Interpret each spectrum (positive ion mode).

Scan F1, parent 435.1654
288.290:100 81.071:97[C6H9+] 159.081:79[C11H11O+] 195.058:68 109.065:60[C7H9O+] 131.086:43[C10H11+] 107.086:42[C8H11+] 119.086:42[C9H11+] 283.133:41[C18H19O3+] 123.081:41 83.050:41[C5H7O+] 95.086:39[C7H11+] 241.123:39[C16H17O2+] 357.133:38[C20H21O6+]
Assignment: C22H27O9+; most likely C22H26O9 as [M+H]+. No structure assigned. (p = 0.92). RT 7.4 min.

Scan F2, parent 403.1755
403.177:100[C22H27O7+ (precursor)] 325.143:43 343.155:40[C20H23O5+] 357.170:37[C21H25O5+] 107.086:36[C8H11+] 95.050:36[C6H7O+] 297.149:34[C19H21O3+] 81.071:34[C6H9+] 189.091:33[C12H13O2+] 385.161:33 109.065:31[C7H9O+] 83.050:30[C5H7O+] 119.086:29[C9H11+] 269.154:29[C18H21O2+]
Assignment: C22H27O7+; most likely C22H26O7 as [M+H]+. No structure assigned. (p = 0.86). RT 7.4 min.

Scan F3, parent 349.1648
349.165:100[C19H25O6+ (precursor)] 257.126:71 331.154:66[C19H23O5+] 285.122:62 271.133:60[C17H19O3+] 303.160:58[C18H23O4+] 243.138:52 317.144:52 289.143:50[C17H21O4+] 229.120:47 215.107:43[C14H15O2+] 201.091:43[C13H13O2+] 285.150:38[C18H21O3+] 225.128:34[C16H17O+]
Assignment: C19H25O6+; most likely C19H24O6 as [M+H]+. No structure assigned. (p = 0.76). RT 7.5 min.

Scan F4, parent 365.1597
365.160:100[C19H25O7+ (precursor)] 287.128:77[C17H19O4+] 245.116:62 347.148:61 273.112:61[C16H17O4+] 259.133:56[C16H19O3+] 347.187:53 305.138:52[C17H21O5+] 203.107:50[C13H15O2+] 315.123:50[C18H19O5+] 241.122:50[C16H17O2+] 301.144:49[C18H21O4+] 107.086:48[C8H11+] 119.086:47[C9H11+]
Assignment: C19H25O7+; most likely C19H24O7 as [M+H]+. No structure assigned. (p = 0.86). RT 7.5 min.

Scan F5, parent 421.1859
94.066:100 288.290:43 421.187:35[C22H29O8+ (precursor)] 343.153:27 283.133:23[C18H19O3+] 403.172:22 95.086:22[C7H11+] 93.070:21[C7H9+] 109.065:19[C7H9O+] 255.139:19[C17H19O2+] 311.128:19[C19H19O4+] 227.107:19[C15H15O2+] 255.101:18[C16H15O3+] 119.086:18[C9H11+]
Assignment: C22H29O8+; most likely C22H28O8 as [M+H]+. No structure assigned. (p = 0.91). RT 7.5 min.

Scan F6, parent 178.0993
178.099:100[C8H17ClNO+ (precursor)] 97.102:58[C7H13+] 83.086:52[C6H11+] 55.055:29[C4H7+] 125.096:29 57.071:15[C4H9+] 119.086:13 107.086:12 142.123:11[C8H16NO+] 86.061:10[C4H8NO+] 100.113:9[C6H14N+] 133.101:9 100.076:7[C5H10NO+] 105.070:7
Assignment: C8H17ClNO+; most likely C8H16ClNO as [M+H]+. No structure assigned. (p = 0.86). RT 7.5 min.
Possible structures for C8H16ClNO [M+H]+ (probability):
  0.34 8-chlorooctanamide, NC(=O)CCCCCCCCl
  0.06 3-chlorooctanamide, CCCCCC(Cl)CC(N)=O
  0.60 not listed

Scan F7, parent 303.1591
303.160:100[C18H23O4+ (precursor)] 243.137:51 285.149:45[C18H21O3+] 257.154:43[C17H21O2+] 215.107:40[C14H15O2+] 243.100:35 157.101:32[C12H13+] 229.121:32 171.117:31[C13H15+] 187.112:29[C13H15O+] 183.117:27[C14H15+] 201.091:27[C13H13O2+] 173.096:27[C12H13O+] 197.096:26[C14H13O+]
Assignment: Composition C18H23O4+; not identified further. (p = 0.99). RT 7.5 min.

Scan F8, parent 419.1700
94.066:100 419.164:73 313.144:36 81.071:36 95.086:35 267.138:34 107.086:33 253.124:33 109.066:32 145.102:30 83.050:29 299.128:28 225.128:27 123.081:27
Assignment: Fragments with one fitting formula: 145.102 C11H13+, 109.066 C7H9O+, 107.086 C8H11+, 95.086 C7H11+, 94.066 C6H8N+, 83.050 C5H7O+, 81.071 C6H9+. Formula: undetermined. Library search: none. RT 7.6 min.

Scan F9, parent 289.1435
289.145:100[C17H21O4+ (precursor)] 229.122:67 223.096:58[C12H15O4+] 243.138:55[C16H19O2+] 187.112:47[C13H15O+] 215.107:42[C14H15O2+] 229.085:37 201.091:36[C13H13O2+] 159.117:36[C12H15+] 271.133:35[C17H19O3+] 119.086:35[C9H11+] 201.128:34[C14H17O+] 211.112:34[C15H15O+] 145.101:33[C11H13+]
Assignment: Composition C17H21O4+; not identified further. (p = 1.00). RT 7.6 min.

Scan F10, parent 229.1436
147.117:100[C11H15+] 229.143:80[C12H21O4+ (precursor)] 119.086:53[C9H11+] 165.127:51[C11H17O+] 81.071:47[C6H9+] 123.117:34[C9H15+] 137.096:28[C9H13O+] 157.101:28[C12H13+] 105.070:28[C8H9+] 109.065:25[C7H9O+] 175.112:25[C12H15O+] 198.032:25 121.101:24 165.091:24[C10H13O2+]
Assignment: Likely the lipid FA 12:2;O2 (C12H20O4, [M+H]+). (p = 0.71). RT 7.6 min.

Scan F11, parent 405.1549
214.159:100 215.107:83[C14H15O2+] 405.151:47[C21H25O8+ (precursor)] 327.159:46[C20H23O4+] 239.107:41[C16H15O2+] 137.046:40 107.086:40[C8H11+] 387.185:36 119.086:35[C9H11+] 253.123:34[C17H17O2+] 123.081:34 299.128:32[C18H19O4+] 267.139:32[C18H19O2+] 109.065:32[C7H9O+]
Assignment: Tentative composition C21H25O8+. Possibly formed in the source. (p = 0.84). RT 7.6 min.

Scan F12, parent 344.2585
344.258:100[C22H34NO2+ (precursor)] 226.216:16[C14H28NO+] 229.182:9[C16H23N+•] 240.232:6 214.159:5[C15H20N+] 144.138:2[C8H18NO+] 327.159:2 285.149:2 241.236:2 299.164:1 119.086:1[C9H11+] 95.086:1[C7H11+] 230.187:1 197.096:1
Assignment: C22H34NO2+; most likely C22H33NO2 as [M+H]+. No structure assigned. (p = 0.72). RT 7.6 min.

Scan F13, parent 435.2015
288.290:100 126.022:47 93.070:33[C7H9+] 83.050:31[C5H7O+] 109.065:30[C7H9O+] 329.139:30[C19H21O5+] 81.071:30[C6H9+] 289.293:30 69.071:28[C5H9+] 107.086:27[C8H11+] 95.086:26[C7H11+] 417.191:26[C23H29O7+] 269.117:26[C17H17O3+] 357.169:25
Assignment: C23H31O8+; most likely C23H30O8 as [M+H]+. No structure assigned. (p = 0.96). RT 7.6 min.

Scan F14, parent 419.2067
288.289:100 94.066:76 419.210:45[C23H31O7+ (precursor)] 123.081:41 107.086:41[C8H11+] 341.139:40[C20H21O5+] 95.086:39[C7H11+] 83.050:38[C5H7O+] 109.065:37[C7H9O+] 173.096:36 295.132:35 359.147:34 133.101:34 119.086:31[C9H11+]
Assignment: C23H31O7+; most likely C23H30O7 as [M+H]+. No structure assigned. (p = 0.85). RT 7.6 min.

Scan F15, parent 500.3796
59.050:100[C3H7O+] 117.091:38[C6H13O2+] 175.133:11[C9H19O3+] 57.034:7[C3H5O+] 233.175:5[C12H25O4+] 115.076:4 99.081:3 107.086:2 101.060:2 81.070:2 119.086:2 60.053:2 95.086:2 121.102:2
Assignment: [M+NH4]+ of C24H50O9; best candidate, uncertain: PPG (8), CC(O)COC(C)COC(C)COC(C)COC(C)COC(C)COC(C)COC(C)CO. Class: Organooxygen compounds. (p = 0.70). RT 7.6 min.
Possible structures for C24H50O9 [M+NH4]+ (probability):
  0.70 PPG (8), CC(O)COC(C)COC(C)COC(C)COC(C)COC(C)COC(C)COC(C)CO
  0.06 CC(O)COC(C)COC(C)COC(C)COCC(C)OCC(C)OCC(C)OCC(C)O
  0.24 not listed

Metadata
Listed for the study as a whole: Synechococcus, environmental samples
MS platform: Q Exactive
This injection: method: Pos mode, MS2
Dataset: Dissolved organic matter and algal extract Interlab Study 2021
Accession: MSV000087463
